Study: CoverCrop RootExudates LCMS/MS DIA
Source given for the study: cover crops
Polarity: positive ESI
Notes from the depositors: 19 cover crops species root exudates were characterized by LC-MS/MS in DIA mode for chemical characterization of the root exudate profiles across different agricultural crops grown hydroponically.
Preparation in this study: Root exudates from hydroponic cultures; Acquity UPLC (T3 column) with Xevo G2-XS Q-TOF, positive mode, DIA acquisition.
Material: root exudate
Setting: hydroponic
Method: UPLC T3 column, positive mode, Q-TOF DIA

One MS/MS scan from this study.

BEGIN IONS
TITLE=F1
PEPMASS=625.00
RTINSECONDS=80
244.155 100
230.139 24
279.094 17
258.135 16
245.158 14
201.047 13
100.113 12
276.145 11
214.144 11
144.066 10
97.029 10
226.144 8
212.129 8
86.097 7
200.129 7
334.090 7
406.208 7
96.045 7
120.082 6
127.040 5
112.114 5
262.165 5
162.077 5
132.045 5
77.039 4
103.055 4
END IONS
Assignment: Likely inorganic or metal-containing ion. A better scan would help confirm this. Confidence 0.78.
